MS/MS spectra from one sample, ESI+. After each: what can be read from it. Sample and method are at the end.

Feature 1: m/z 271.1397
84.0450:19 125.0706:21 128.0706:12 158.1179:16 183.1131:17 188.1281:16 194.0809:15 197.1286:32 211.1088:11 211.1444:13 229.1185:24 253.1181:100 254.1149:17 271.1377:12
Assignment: Neutral losses: NH3 to 254.1149. Low-mass fragments fit 158.1179 C8H16NO2+, 128.0706 C6H10NO2+, 84.0450 C4H6NO+. Possible markers: 84.0450 (glutamate or glutamine fragment). No confident formula. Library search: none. Elutes at 128 s.

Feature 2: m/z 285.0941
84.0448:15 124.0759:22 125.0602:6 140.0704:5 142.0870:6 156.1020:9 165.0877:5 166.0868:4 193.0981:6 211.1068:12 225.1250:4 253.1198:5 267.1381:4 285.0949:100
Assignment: Low-mass fragments fit 125.0602 C7H9O2+, 124.0759 C7H10NO+, 84.0448 C4H6NO+. Possible markers: 84.0448 (glutamate or glutamine fragment). No confident formula. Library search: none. Elutes at 112 s.

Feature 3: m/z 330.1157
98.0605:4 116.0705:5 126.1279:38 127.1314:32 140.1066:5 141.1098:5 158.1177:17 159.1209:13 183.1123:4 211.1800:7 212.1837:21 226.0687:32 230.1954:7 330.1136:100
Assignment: Low-mass fragments fit 158.1177 C8H16NO2+, 126.1279 C8H16N+, 116.0705 C5H10NO2+, 98.0605 C5H8NO+. No confident formula. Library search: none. Elutes at 130 s.

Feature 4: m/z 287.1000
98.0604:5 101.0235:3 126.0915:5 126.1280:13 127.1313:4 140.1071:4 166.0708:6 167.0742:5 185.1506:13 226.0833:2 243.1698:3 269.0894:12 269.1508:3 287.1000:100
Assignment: Best ion formula, uncertain: C13H16N2NaO4+. Estimated probability 0.60. Elutes at 140 s.
Annotated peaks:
  98.0604 C5H8NO+
  101.0235 C4H5O3+
  126.0915 C7H12NO+
  140.1071 C8H14NO+
  167.0742 C12H9N+•
  269.0894 C13H14N2NaO3+ loss of H2O
  287.1000 precursor

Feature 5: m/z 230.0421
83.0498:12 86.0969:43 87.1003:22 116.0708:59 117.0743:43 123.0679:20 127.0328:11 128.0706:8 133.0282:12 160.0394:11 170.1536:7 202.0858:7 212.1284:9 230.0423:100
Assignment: Low-mass fragments fit 116.0708 C5H10NO2+, 83.0498 C5H7O+. No confident formula. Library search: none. Elutes at 133 s.

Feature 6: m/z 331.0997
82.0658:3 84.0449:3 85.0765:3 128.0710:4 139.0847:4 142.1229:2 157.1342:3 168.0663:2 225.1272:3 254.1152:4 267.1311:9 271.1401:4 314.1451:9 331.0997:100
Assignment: Low-mass fragments fit 128.0710 C6H10NO2+, 85.0765 C4H9N2+, 84.0449 C4H6NO+, 82.0658 C5H8N+. Possible markers: 84.0449 (glutamate or glutamine fragment). No confident formula. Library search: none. Elutes at 98 s.

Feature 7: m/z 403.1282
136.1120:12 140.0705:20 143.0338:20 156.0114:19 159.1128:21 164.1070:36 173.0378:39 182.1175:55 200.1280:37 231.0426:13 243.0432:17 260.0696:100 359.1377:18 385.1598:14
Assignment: Low-mass fragments fit 164.1070 C10H14NO+, 159.1128 C7H15N2O2+, 140.0705 C7H10NO2+, 136.1120 C9H14N+. No confident formula. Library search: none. Elutes at 126 s.

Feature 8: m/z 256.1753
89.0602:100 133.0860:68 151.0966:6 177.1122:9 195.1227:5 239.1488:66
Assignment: Neutral losses: NH3 to 239.1488. No confident formula. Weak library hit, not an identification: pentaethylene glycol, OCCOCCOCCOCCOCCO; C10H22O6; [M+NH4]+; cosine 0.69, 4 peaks. Elutes at 144 s.

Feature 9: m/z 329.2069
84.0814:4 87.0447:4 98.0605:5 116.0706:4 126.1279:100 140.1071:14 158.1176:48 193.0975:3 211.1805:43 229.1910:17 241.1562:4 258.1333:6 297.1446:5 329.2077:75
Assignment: Best ion formula, uncertain: C16H29N2O5+. Estimated probability 0.68. Elutes at 125 s.
Annotated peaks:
  87.0447 C4H7O2+
  98.0605 C5H8NO+
  116.0706 C5H10NO2+
  126.1279 C8H16N+
  140.1071 C8H14NO+
  158.1176 C8H16NO2+
  211.1805 C12H23N2O+
  229.1910 C12H25N2O2+
  258.1333 C12H20NO5+ loss of C4H9N
  329.2077 precursor

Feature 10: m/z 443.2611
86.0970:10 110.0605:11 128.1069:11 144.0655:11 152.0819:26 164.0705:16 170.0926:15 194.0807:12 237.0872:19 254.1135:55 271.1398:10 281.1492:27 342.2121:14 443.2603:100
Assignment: Candidate ion formulas, none certain: C19H35N6O6+ (91% of fragment height). The first would be C19H34N6O6 as [M+H]+. Under C19H35N6O6+: assigned ions: 271.1398 C11H19N4O4+, 254.1135 C11H16N3O4+, 237.0872 C11H13N2O4+, 194.0807 C10H12NO3+, 170.0926 C7H12N3O2+, 164.0705 C9H10NO2+, 152.0819 C7H10N3O+, 144.0655 C6H10NO3+, 128.1069 C7H14NO+, 110.0605 C6H8NO+, 86.0970 C5H12N+. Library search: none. Elutes at 126 s.

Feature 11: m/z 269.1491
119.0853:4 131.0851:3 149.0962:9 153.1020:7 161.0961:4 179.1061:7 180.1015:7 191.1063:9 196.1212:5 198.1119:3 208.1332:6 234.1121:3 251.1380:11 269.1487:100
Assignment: Best ion formula, uncertain: C13H21N2O4+. A better scan would help confirm this. Estimated probability 0.88. Elutes at 116 s.
Annotated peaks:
  119.0853 C9H11+
  131.0851 C10H11+
  149.0962 C10H13O+
  153.1020 C8H13N2O+
  161.0961 C11H13O+
  179.1061 C11H15O2+ loss of C2H6N2O2
  180.1015 C10H14NO2+ loss of C3H7NO2
  191.1063 C12H15O2+ loss of CH6N2O2
  196.1212 C10H16N2O2+•
  198.1119 C10H16NO3+ loss of C3H5NO
  208.1332 C12H18NO2+ loss of CH3NO2
  234.1121 C13H16NO3+ loss of H2O + NH3
  269.1487 precursor

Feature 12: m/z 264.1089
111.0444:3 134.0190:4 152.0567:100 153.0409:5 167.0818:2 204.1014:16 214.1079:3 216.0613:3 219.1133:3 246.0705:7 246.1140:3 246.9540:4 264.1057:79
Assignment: No confident formula. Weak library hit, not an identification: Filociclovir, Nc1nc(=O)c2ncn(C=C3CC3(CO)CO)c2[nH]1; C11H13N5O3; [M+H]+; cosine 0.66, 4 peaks. Elutes at 109 s.

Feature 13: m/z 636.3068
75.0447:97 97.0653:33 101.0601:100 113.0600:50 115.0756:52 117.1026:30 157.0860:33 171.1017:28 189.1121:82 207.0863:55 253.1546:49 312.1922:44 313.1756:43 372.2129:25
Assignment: Low-mass fragments fit 171.1017 C9H15O3+, 157.0860 C8H13O3+, 117.1026 C5H13N2O+, 115.0756 C6H11O2+, 113.0600 C6H9O2+, 101.0601 C5H9O2+, 97.0653 C6H9O+, 75.0447 C3H7O2+. Candidate ion formulas, none certain: C38H42N3O6+ (100% of fragment height). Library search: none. Elutes at 138 s.

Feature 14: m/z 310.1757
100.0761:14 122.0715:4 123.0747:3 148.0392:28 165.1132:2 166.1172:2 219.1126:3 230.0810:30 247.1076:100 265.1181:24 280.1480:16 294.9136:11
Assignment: Best ion formula, uncertain: C15H24N3O4+. Another ion of the same compound would help confirm this. Estimated probability 0.59. Elutes at 134 s.
Annotated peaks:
  100.0761 C5H10NO+
  148.0392 C8H6NO2+
  247.1076 C13H15N2O3+ loss of C2H9NO
  265.1181 C13H17N2O4+ loss of C2H7N

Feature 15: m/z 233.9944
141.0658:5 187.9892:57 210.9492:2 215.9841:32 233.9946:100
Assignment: Neutral losses: H2O to 215.9841, CH2O2 to 187.9892. No confident formula. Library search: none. Elutes at 133 s.

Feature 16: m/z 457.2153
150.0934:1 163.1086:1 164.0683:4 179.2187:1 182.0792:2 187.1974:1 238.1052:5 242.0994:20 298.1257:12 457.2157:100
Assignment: Low-mass fragments fit 163.1086 C6H15N2O3+. Candidate ion formulas, none certain: C19H34N2NaO9+ (81% of fragment height). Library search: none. Elutes at 90 s.

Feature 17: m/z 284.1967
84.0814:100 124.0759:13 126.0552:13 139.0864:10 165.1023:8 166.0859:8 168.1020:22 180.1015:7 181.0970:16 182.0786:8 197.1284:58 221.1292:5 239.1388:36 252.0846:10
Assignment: Best ion formula, uncertain: C14H26N3O3+. Estimated probability 0.65. Elutes at 97 s.
Annotated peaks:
  84.0814 C5H10N+
  124.0759 C7H10NO+
  126.0552 C6H8NO2+
  139.0864 C7H11N2O+
  165.1023 C9H13N2O+
  166.0859 C9H12NO2+
  168.1020 C9H14NO2+
  180.1015 C10H14NO2+
  181.0970 C9H13N2O2+
  197.1284 C10H17N2O2+ loss of C4H9NO
  221.1292 C12H17N2O2+ loss of C2H9NO
  239.1388 C12H19N2O3+ loss of C2H7N

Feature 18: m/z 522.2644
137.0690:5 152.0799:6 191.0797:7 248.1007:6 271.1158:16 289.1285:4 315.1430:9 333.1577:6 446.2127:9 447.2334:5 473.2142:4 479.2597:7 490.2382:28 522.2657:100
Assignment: Neutral losses: HNCO to 479.2597, C2H5NO2 to 447.2334. No confident formula. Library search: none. Elutes at 112 s.

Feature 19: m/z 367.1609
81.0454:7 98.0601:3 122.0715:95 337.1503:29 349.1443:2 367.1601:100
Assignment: Best ion formula, uncertain: C16H23N4O6+. Estimated probability 0.64. Elutes at 121 s.
Annotated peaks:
  81.0454 C4H5N2+
  122.0715 C6H8N3+
  337.1503 C15H21N4O5+ loss of CH2O
  367.1601 precursor

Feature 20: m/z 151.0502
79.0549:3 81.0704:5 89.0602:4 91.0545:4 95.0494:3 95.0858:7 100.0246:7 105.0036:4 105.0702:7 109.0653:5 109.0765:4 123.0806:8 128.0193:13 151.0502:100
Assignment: Low-mass fragments fit 95.0494 C6H7O+, 79.0549 C6H7+. No confident formula. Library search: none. Elutes at 102 s.

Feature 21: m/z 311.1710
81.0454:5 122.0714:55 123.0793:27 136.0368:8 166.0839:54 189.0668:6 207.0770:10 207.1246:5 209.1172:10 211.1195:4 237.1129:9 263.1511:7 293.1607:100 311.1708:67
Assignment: Neutral losses: H2O to 293.1607. Low-mass fragments fit 122.0714 C6H8N3+. No confident formula. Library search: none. Elutes at 112 s.

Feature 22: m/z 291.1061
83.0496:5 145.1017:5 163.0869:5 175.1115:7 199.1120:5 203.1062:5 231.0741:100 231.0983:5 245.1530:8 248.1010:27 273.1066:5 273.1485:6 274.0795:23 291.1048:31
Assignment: Best ion formula, uncertain: C11H16N4NaO4+. Estimated probability 0.66. Elutes at 102 s.
Annotated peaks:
  83.0496 C5H7O+
  163.0869 C9H11N2O+
  231.0741 C10H12N2NaO3+ loss of CH4N2O
  248.1010 C10H15N3NaO3+ loss of HNCO
  274.0795 C11H13N3NaO4+ loss of NH3
  291.1048 precursor

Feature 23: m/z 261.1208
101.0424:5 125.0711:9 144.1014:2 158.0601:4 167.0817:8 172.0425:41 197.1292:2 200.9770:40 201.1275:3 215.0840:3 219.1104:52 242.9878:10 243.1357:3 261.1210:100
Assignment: Best ion formula, uncertain: C12H18N2NaO3+. Elutes at 89 s.

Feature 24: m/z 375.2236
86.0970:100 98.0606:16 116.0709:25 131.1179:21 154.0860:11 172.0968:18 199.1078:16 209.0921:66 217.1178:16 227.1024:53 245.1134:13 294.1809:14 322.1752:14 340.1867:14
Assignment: Ion C16H31N4O6+, likely [M+H]+ of C16H30N4O6; structure open. Estimated probability 0.70. Elutes at 122 s.
Annotated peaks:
  86.0970 C5H12N+
  98.0606 C5H8NO+
  116.0709 C5H10NO2+
  131.1179 C6H15N2O+
  154.0860 C8H12NO2+
  172.0968 C8H14NO3+
  199.1078 C9H15N2O3+
  217.1178 C9H17N2O4+
  227.1024 C10H15N2O4+
  245.1134 C10H17N2O5+
  294.1809 C15H24N3O3+ loss of CH7NO3
  340.1867 C16H26N3O5+ loss of H2O + NH3

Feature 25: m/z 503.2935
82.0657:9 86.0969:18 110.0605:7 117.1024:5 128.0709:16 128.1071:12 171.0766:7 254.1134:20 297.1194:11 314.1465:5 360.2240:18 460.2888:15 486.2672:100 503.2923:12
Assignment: Neutral losses: HNCO to 460.2888. Candidate ion formulas, none certain: C28H43N2O4S+ (89% of fragment height); C20H39N8O7+ (97% of fragment height). Under C28H43N2O4S+: fragments: 486.2672 C28H40NO4S+, 460.2888 C27H42NO3S+, 171.0766 C7H11N2O3+, 128.1071 C7H14NO+, 128.0709 C6H10NO2+, 117.1024 C5H13N2O+, 110.0605 C6H8NO+, 86.0969 C5H12N+, 82.0657 C5H8N+. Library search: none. Elutes at 104 s.

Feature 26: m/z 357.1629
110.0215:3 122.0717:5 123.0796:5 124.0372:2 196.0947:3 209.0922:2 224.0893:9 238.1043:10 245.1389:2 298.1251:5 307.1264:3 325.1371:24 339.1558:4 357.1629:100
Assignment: Neutral losses: CH4O to 325.1371. Low-mass fragments fit 122.0717 C6H8N3+. No confident formula. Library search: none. Elutes at 107 s.

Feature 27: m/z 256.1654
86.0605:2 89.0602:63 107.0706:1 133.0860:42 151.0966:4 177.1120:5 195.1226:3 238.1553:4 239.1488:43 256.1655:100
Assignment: Best ion formula, uncertain: C12H22N3O3+. Another ion of the same compound would help confirm this. Estimated probability 0.82. Elutes at 142 s.
Annotated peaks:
  238.1553 C12H20N3O2+ loss of H2O
  256.1655 precursor

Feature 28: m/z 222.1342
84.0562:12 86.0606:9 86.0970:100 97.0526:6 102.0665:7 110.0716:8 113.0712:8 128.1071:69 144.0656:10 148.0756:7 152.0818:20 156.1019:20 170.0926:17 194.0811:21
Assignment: Low-mass fragments fit 156.1019 C8H14NO2+, 152.0818 C7H10N3O+, 128.1071 C7H14NO+, 113.0712 C5H9N2O+, 110.0716 C5H8N3+, 102.0665 C3H8N3O+, 86.0970 C5H12N+, 86.0606 C4H8NO+, 84.0562 C3H6N3+. Possible markers: 86.0970 (leucine or isoleucine immonium). Candidate ion formulas, none certain: C9H20NO5+ (56% of fragment height); C10H16N5O+ (65% of fragment height). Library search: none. Elutes at 117 s.

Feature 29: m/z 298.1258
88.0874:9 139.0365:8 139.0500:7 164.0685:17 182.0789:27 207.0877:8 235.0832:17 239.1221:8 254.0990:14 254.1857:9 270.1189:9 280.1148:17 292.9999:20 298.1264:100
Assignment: Low-mass fragments fit 139.0500 C6H7N2O2+, 88.0874 C3H10N3+. No confident formula. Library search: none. Elutes at 103 s.

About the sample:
Source given for the study: environmental samples
Acquired on: Q Exactive
Study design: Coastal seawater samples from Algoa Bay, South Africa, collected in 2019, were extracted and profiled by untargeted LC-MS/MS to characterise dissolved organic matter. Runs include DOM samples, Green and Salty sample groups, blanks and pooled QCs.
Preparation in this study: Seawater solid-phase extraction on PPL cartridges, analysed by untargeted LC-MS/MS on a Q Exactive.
Extract: PPL solid-phase extraction
Material: coastal sea water DOM
Project: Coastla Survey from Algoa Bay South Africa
